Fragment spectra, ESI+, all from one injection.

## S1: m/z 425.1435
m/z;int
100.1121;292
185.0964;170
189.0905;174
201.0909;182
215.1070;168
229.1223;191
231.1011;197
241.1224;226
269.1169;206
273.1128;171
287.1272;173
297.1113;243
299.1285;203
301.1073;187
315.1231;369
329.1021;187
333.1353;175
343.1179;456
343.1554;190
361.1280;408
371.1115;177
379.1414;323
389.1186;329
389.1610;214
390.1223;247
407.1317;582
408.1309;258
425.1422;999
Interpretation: Probably not a sample metabolite as such: calcium adduct ion, CaC14H29N2O10+. Estimated probability 0.57. Retention time: 4.1 min.

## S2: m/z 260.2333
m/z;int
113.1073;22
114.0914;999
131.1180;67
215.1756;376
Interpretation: Likely formula C13H26N2O2 ([M+NH4]+, ion C13H30N3O2+). Estimated probability 0.73. Retention time: 4.1 min.
Peaks: 114.0914: C6H12NO+; 131.1180: C6H15N2O+; 215.1756: C11H23N2O2+ loss of C2H7N

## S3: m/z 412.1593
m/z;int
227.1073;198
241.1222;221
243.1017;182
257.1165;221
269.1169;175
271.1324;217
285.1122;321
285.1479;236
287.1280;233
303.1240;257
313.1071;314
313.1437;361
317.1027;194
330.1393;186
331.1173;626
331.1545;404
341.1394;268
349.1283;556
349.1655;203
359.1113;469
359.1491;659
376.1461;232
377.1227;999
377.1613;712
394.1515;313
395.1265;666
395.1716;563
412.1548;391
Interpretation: Likely formula C19H22O9 ([M+NH4]+, ion C19H26NO9+). Estimated probability 0.90. Retention time: 4.3 min.
Peaks: 227.1073: C15H15O2+; 241.1222: C16H17O2+; 243.1017: C15H15O3+; 257.1165: C16H17O3+; 269.1169: C17H17O3+; 271.1324: C17H19O3+; 285.1122: C17H17O4+; 285.1479: C18H21O3+; 287.1280: C17H19O4+; 303.1240: C17H19O5+; 313.1071: C18H17O5+ loss of CH9NO4; 317.1027: C17H17O6+ loss of C2H9NO3; 331.1173: C18H19O6+ loss of CH7NO3; 349.1283: C18H21O7+ loss of CH5NO2; 377.1227: C19H21O8+ loss of H2O + NH3

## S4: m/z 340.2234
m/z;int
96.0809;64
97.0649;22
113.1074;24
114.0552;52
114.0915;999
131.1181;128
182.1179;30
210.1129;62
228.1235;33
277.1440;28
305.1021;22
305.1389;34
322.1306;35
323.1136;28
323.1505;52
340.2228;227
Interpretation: Tentative composition C17H30N3O4+. Estimated probability 0.51. Retention time: 4.4 min.
Peaks: 96.0809: C6H10N+; 114.0552: C5H8NO2+; 114.0915: C6H12NO+; 131.1181: C6H15N2O+; 210.1129: C11H16NO3+; 340.2228: C17H30N3O4+ precursor

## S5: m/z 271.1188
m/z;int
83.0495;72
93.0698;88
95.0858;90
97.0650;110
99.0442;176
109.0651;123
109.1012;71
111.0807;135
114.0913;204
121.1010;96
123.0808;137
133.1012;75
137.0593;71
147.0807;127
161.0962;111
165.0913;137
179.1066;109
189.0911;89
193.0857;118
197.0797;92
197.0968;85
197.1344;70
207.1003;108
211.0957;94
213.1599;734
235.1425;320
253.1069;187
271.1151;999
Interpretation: Neutral losses: HCl to 235.1425, C6H10O5 to 109.0651, C6H8O6 to 95.0858. Low-mass fragments fit 165.0913 C10H13O2+, 133.1012 C10H13+, 121.1010 C9H13+, 114.0913 C6H12NO+, 111.0807 C7H11O+, 109.1012 C8H13+, 109.0651 C7H9O+, 99.0442 C5H7O2+, 97.0650 C6H9O+, 95.0858 C7H11+, 93.0698 C7H9+, 83.0495 C5H7O+. Retention time: 4.4 min.

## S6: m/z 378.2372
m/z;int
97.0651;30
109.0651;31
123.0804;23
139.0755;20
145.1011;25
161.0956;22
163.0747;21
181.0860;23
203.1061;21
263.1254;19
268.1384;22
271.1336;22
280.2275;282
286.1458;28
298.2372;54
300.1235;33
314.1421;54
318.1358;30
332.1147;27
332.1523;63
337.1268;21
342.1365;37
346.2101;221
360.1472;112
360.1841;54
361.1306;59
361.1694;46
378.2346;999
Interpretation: Neutral losses: CH4O to 346.2101. Low-mass fragments fit 145.1011 C11H13+, 109.0651 C7H9O+, 97.0651 C6H9O+. Retention time: 4.5 min.

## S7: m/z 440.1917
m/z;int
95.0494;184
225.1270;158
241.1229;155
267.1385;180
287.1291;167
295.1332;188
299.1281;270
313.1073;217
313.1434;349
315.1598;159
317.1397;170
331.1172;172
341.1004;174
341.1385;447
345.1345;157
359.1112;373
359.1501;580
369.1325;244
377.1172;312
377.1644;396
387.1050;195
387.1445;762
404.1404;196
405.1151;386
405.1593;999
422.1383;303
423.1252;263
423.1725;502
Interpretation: Likely formula C21H26O9 ([M+NH4]+, ion C21H30NO9+). Estimated probability 0.91. Retention time: 4.6 min.
Peaks: 95.0494: C6H7O+; 225.1270: C16H17O+; 241.1229: C16H17O2+; 267.1385: C18H19O2+; 295.1332: C19H19O3+; 299.1281: C18H19O4+; 313.1073: C18H17O5+; 313.1434: C19H21O4+; 315.1598: C19H23O4+; 317.1397: C18H21O5+; 331.1172: C18H19O6+; 341.1385: C20H21O5+ loss of CH9NO4; 345.1345: C19H21O6+ loss of C2H9NO3; 359.1501: C20H23O6+ loss of CH7NO3; 369.1325: C21H21O6+ loss of H9NO3; 387.1445: C21H23O7+ loss of 2 H2O + NH3

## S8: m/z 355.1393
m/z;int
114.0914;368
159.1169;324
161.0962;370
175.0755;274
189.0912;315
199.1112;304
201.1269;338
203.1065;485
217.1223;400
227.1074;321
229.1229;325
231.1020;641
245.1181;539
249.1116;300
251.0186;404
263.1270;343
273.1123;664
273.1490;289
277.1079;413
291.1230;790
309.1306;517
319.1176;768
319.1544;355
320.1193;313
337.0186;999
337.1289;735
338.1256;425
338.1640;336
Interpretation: Likely formula C17H22O8 ([M+H]+, ion C17H23O8+). Estimated probability 0.92. Retention time: 4.6 min.
Peaks: 159.1169: C12H15+; 161.0962: C11H13O+; 175.0755: C11H11O2+; 189.0912: C12H13O2+; 199.1112: C14H15O+; 201.1269: C14H17O+; 203.1065: C13H15O2+; 217.1223: C14H17O2+; 227.1074: C15H15O2+; 229.1229: C15H17O2+; 231.1020: C14H15O3+; 245.1181: C15H17O3+; 249.1116: C14H17O4+; 263.1270: C15H19O4+ loss of C2H4O4; 273.1123: C16H17O4+ loss of CH6O4; 277.1079: C15H17O5+ loss of C2H6O3; 291.1230: C16H19O5+ loss of CH2O2 + H2O; 319.1176: C17H19O6+ loss of 2 H2O; 337.1289: C17H21O7+ loss of H2O

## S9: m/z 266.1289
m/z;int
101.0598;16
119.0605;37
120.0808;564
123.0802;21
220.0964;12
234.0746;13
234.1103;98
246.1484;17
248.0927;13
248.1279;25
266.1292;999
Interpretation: Likely formula C16H15N3O ([M+H]+, ion C16H16N3O+). Estimated probability 0.84. Retention time: 4.7 min.
Peaks: 119.0605: C7H7N2+; 120.0808: C8H10N+; 266.1292: C16H16N3O+ precursor
Structure candidates for C16H15N3O [M+H]+, most likely first: 2-phenyl-1-(3-phenyl-1,2,4-oxadiazol-5-yl)ethanamine, NC(Cc1ccccc1)c1nc(-c2ccccc2)no1 (20%); none of these (80%)

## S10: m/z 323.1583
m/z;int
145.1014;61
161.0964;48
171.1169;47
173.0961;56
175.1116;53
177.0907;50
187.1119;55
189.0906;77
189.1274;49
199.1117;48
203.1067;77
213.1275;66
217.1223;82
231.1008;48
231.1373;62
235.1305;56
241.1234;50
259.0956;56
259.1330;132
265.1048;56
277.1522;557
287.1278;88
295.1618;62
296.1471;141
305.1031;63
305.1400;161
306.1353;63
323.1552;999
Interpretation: Neutral losses: HCN to 296.1471, CH2O2 to 277.1522. Low-mass fragments fit 171.1169 C13H15+, 145.1014 C11H13+. Retention time: 4.9 min.

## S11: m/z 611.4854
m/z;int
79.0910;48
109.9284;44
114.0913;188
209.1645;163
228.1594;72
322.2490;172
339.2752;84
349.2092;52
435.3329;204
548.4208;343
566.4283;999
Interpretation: Neutral losses: C2H7N to 566.4283. Low-mass fragments fit 114.0913 C6H12NO+. Retention time: 4.9 min.

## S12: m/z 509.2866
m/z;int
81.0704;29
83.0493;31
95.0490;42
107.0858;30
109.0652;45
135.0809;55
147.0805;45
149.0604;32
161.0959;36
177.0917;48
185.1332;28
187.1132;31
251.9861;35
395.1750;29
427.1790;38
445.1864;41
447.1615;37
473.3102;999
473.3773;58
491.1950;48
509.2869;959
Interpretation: Neutral losses: HCl to 473.3102. Low-mass fragments fit 135.0809 C9H11O+. Retention time: 5.2 min.

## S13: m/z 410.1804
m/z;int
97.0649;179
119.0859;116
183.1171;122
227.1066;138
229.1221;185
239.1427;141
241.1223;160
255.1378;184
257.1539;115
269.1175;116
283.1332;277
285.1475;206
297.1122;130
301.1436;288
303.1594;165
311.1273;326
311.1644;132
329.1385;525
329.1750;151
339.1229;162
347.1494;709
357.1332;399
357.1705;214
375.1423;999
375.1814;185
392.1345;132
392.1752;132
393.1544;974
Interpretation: Likely formula C20H24O8 ([M+NH4]+, ion C20H28NO8+). Estimated probability 0.95. Retention time: 5.2 min.
Peaks: 97.0649: C6H9O+; 119.0859: C9H11+; 183.1171: C14H15+; 227.1066: C15H15O2+; 229.1221: C15H17O2+; 239.1427: C17H19O+; 241.1223: C16H17O2+; 255.1378: C17H19O2+; 257.1539: C17H21O2+; 269.1175: C17H17O3+; 283.1332: C18H19O3+; 297.1122: C18H17O4+; 301.1436: C18H21O4+; 303.1594: C18H23O4+; 311.1273: C19H19O4+ loss of CH9NO4; 329.1385: C19H21O5+ loss of CH7NO3; 339.1229: C20H19O5+ loss of H9NO3; 347.1494: C19H23O6+ loss of CH5NO2; 357.1332: C20H21O6+ loss of 2 H2O + NH3; 393.1544: C20H25O8+ loss of NH3

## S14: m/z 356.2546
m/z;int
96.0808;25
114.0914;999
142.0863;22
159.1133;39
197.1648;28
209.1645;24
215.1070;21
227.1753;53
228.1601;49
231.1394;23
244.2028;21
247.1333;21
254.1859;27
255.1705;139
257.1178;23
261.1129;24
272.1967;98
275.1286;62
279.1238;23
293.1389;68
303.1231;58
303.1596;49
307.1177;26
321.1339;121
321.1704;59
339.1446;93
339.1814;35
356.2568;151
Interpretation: Likely formula C18H33N3O4 ([M+H]+, ion C18H34N3O4+). Likely class: Fatty Acyls. Estimated probability 0.82. Retention time: 5.7 min.
Peaks: 114.0914: C6H12NO+; 227.1753: C12H23N2O2+; 228.1601: C12H22NO3+; 255.1705: C13H23N2O3+; 272.1967: C13H26N3O3+ loss of C5H8O; 356.2568: C18H34N3O4+ precursor

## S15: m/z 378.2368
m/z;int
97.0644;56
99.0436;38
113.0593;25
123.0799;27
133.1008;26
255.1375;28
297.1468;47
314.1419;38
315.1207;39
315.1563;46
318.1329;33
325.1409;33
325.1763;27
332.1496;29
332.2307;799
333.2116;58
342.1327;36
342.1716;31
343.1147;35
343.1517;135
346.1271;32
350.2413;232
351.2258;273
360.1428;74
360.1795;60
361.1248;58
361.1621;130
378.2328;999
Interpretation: Neutral losses: HCN to 351.2258, CO to 350.2413, CH2O2 to 332.2307. Retention time: 5.7 min.

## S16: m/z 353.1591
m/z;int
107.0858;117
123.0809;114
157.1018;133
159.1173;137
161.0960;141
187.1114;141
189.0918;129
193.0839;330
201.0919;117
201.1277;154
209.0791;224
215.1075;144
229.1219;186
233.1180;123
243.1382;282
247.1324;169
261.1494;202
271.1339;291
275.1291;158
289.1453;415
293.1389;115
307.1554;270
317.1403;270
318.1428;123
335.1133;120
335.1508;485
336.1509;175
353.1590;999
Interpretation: Likely formula C18H24O7 ([M+H]+, ion C18H25O7+). Estimated probability 0.87. Retention time: 5.9 min.
Peaks: 107.0858: C8H11+; 157.1018: C12H13+; 159.1173: C12H15+; 161.0960: C11H13O+; 187.1114: C13H15O+; 189.0918: C12H13O2+; 201.0919: C13H13O2+; 201.1277: C14H17O+; 215.1075: C14H15O2+; 229.1219: C15H17O2+; 233.1180: C14H17O3+; 243.1382: C16H19O2+; 247.1324: C15H19O3+; 261.1494: C16H21O3+ loss of C2H4O4; 271.1339: C17H19O3+ loss of CH6O4; 293.1389: C16H21O5+ loss of C2H4O2; 353.1590: C18H25O7+ precursor

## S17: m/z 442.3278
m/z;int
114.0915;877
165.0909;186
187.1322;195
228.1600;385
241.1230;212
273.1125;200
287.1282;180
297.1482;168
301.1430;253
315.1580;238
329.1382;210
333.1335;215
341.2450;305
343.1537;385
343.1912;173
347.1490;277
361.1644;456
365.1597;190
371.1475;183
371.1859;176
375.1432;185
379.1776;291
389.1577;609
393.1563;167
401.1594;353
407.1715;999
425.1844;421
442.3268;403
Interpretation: Composition C23H44N3O5+; not identified further. This scan alone may not settle the call. Much of the strong signal is not assigned to this ion. Retention time: 5.9 min.

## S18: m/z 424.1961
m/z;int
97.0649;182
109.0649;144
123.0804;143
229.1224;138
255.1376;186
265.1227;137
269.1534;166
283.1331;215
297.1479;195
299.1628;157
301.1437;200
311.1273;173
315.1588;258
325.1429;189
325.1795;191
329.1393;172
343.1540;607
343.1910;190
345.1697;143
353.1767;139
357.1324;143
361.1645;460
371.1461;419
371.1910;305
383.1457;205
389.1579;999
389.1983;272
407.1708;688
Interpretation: Likely formula C21H26O8 ([M+NH4]+, ion C21H30NO8+). Estimated probability 0.93. Retention time: 6.1 min.
Peaks: 97.0649: C6H9O+; 109.0649: C7H9O+; 229.1224: C15H17O2+; 255.1376: C17H19O2+; 265.1227: C18H17O2+; 269.1534: C18H21O2+; 283.1331: C18H19O3+; 297.1479: C19H21O3+; 301.1437: C18H21O4+; 311.1273: C19H19O4+; 315.1588: C19H23O4+; 325.1429: C20H21O4+ loss of CH9NO4; 329.1393: C19H21O5+ loss of C2H9NO3; 343.1540: C20H23O5+ loss of CH7NO3; 345.1697: C20H25O5+ loss of CH5NO3; 357.1324: C20H21O6+ loss of CH9NO2; 361.1645: C20H25O6+ loss of CH5NO2; 407.1708: C21H27O8+ loss of NH3

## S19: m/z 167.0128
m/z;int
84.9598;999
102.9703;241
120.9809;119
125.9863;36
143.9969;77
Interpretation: Reads as inorganic or metal-containing ion. Estimated probability 0.80. Retention time: 6.5 min.

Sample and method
Source given for the study: environmental samples
Acquired on: Q Exactive
Material: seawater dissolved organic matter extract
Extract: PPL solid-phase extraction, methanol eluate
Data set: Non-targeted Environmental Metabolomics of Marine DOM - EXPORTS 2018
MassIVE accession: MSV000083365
